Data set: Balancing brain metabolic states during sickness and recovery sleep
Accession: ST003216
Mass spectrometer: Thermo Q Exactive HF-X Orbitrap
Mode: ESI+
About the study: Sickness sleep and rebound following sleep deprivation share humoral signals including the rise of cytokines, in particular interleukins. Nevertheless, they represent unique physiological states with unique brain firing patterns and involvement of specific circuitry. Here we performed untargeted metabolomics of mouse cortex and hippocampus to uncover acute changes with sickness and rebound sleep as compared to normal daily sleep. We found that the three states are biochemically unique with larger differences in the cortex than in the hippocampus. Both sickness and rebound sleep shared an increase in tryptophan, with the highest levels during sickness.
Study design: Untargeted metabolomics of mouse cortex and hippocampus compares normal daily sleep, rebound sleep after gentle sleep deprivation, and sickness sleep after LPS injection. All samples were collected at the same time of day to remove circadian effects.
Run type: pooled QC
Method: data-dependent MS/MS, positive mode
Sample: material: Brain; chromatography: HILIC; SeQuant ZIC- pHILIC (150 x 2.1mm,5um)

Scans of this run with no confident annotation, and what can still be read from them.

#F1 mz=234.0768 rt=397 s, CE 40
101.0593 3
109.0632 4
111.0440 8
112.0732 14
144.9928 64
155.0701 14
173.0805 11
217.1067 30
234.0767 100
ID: C7H17NNaO4S+; most likely C7H17NO4S as [M+Na]+. No structure assigned. Likely class: Organic sulfonic acids and derivatives.
Peak formulas, by exact mass: m/z 101.0593 C5H9O2+ | m/z 109.0632 C5H10NaO+ | m/z 111.0440 C6H7O2+ | m/z 112.0732 C4H11NNaO+ | m/z 144.9928 C3H6NaO3S+ (loss of C4H11NO) | m/z 234.0767 precursor
Chance of each structure for C7H17NO4S [M+Na]+: C[N+](C)(CCO)CCCS(=O)(=O)[O-] (35%) | none of these (65%)

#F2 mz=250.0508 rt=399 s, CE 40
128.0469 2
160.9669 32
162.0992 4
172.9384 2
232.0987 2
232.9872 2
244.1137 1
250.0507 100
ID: Tentatively C[N+](C)(CCO)CCCS(=O)(=O)[O-] (C7H17NO4S, [M+K]+). Another ion of the same compound would help confirm this.
Peak formulas, by exact mass: m/z 128.0469 C4H11KNO+ | m/z 160.9669 C3H6KO3S+ (loss of C4H11NO) | m/z 250.0507 precursor

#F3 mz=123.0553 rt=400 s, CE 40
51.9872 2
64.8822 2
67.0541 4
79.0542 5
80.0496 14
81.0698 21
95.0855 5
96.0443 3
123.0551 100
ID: Composition C6H7N2O+; not identified further.

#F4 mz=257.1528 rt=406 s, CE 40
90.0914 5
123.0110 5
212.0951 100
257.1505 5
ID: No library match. No formula scored well. Mass differences fit C2H7N to 212.0951. By mass alone: 90.0914 C4H12NO+.

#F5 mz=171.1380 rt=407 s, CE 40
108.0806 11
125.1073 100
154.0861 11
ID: Best ion formula, uncertain: C10H19O2+. The spectrum may be mixed.

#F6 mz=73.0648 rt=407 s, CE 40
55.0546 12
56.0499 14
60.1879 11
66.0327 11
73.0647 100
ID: C4H9O+; most likely C4H8O as [M+H]+. No structure assigned.

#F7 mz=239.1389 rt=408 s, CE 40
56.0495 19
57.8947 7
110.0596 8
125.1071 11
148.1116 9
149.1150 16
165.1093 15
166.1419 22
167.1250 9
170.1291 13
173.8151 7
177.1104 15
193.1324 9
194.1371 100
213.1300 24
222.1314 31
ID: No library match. No formula scored well. By mass alone: 148.1116 C10H14N+, 125.1071 C7H13N2+, 110.0596 C6H8NO+, 56.0495 C3H6N+.

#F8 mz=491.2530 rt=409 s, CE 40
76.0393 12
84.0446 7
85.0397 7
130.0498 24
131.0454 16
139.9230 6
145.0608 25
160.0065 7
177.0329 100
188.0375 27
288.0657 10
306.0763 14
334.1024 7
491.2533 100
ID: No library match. No formula scored well. By mass alone: 145.0608 C5H9N2O3+, 130.0498 C5H8NO3+, 85.0397 C3H5N2O+, 84.0446 C4H6NO+, 76.0393 C2H6NO2+.

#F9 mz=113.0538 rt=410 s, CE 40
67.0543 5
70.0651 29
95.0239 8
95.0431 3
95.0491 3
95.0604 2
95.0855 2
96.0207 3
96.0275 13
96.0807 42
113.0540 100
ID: Composition C4H6N3O+; not identified further. What was isolated is the M+1 isotope of that ion. The spectrum may be mixed.

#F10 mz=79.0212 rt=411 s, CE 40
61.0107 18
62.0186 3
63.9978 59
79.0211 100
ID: Likely Dimethyl sulfoxide, C[S+](C)[O-] or a close isomer (C2H6OS, [M+H]+).
Peak formulas, by exact mass: m/z 61.0107 C2H5S+ (loss of H2O) | m/z 79.0211 precursor
Chance of each structure for C2H6OS [M+H]+: Dimethyl sulfoxide, C[S+](C)[O-] (45%) | none of these (55%)

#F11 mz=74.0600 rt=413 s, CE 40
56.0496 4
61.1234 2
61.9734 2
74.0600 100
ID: Composition C3H8NO+; not identified further. Possibly formed in the source. The spectrum may be mixed.
Peak formulas, by exact mass: m/z 56.0496 C3H6N+ (loss of H2O) | m/z 74.0600 precursor

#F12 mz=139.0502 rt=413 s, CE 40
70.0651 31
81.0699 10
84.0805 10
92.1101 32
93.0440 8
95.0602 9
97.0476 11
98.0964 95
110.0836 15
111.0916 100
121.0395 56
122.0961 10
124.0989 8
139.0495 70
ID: C6H7N2O2+; most likely C6H6N2O2 as [M+H]+. No structure assigned. The spectrum may be mixed.

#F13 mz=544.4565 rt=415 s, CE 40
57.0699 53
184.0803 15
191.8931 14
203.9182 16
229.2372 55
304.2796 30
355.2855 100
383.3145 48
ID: Best ion formula, uncertain: C31H62NO6+.

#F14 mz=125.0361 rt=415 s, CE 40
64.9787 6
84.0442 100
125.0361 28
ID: Best ion formula, uncertain: C3H10O3P+. The spectrum may be mixed.

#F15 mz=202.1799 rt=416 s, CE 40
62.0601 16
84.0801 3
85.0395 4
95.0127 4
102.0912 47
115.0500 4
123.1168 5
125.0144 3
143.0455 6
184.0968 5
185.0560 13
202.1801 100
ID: Tentatively 4-Hydroxy-1-(2-hydroxyethyl)-2,2,6,6-tetramethylpiperidine, CC1(C)CC(O)CC(C)(C)N1CCO (C11H23NO2, [M+H]+). Likely class: Piperidines.
Peak formulas, by exact mass: m/z 62.0601 C2H8NO+ | m/z 84.0801 C5H10N+ | m/z 102.0912 C5H12NO+ | m/z 123.1168 C9H15+ (loss of C2H9NO2) | m/z 202.1801 precursor
Chance of each structure for C11H23NO2 [M+H]+: 4-Hydroxy-1-(2-hydroxyethyl)-2,2,6,6-tetramethylpiperidine, CC1(C)CC(O)CC(C)(C)N1CCO (60%) | 1-(2-hydroxyethyl)-2,2,5,6-tetramethylpiperidin-4-ol, CC1C(O)CC(C)(C)N(CCO)C1C (4%) | 1-(2-hydroxyethyl)-2,2,5,5-tetramethylpiperidin-4-ol, CC1(C)CN(CCO)C(C)(C)CC1O (4%) | none of these (32%)

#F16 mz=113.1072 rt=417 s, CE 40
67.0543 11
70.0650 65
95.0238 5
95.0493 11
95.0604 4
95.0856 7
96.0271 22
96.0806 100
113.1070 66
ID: C6H13N2+; most likely C6H12N2 as [M+H]+. No structure assigned. The spectrum may be mixed.
Peak formulas, by exact mass: m/z 67.0543 C5H7+ (loss of CH6N2) | m/z 70.0650 C4H8N+ (loss of C2H5N) | m/z 96.0806 C6H10N+ (loss of NH3) | m/z 113.1070 precursor

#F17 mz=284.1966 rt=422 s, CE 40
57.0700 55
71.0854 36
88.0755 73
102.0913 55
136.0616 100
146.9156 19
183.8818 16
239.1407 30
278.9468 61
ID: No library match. No formula scored well. By mass alone: 102.0913 C5H12NO+, 88.0755 C4H10NO+, 71.0854 C5H11+, 57.0700 C4H9+. The spectrum may be mixed.

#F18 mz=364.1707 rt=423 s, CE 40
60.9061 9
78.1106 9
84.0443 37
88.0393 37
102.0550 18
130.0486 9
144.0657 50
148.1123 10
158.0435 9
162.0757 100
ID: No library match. Tentative formulas, best first: C14H26N3O8+ (75% of fragment height). By mass alone: 148.1123 C10H14N+, 144.0657 C6H10NO3+, 102.0550 C4H8NO2+, 88.0393 C3H6NO2+, 84.0443 C4H6NO+. Commonly read as 84.0443 (glutamate or glutamine fragment), though other structures fit.

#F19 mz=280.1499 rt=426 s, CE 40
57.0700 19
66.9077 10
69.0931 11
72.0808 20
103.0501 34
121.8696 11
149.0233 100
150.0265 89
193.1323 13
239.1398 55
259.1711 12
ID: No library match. No formula scored well. By mass alone: 103.0501 C3H7N2O2+, 72.0808 C4H10N+, 57.0700 C4H9+.
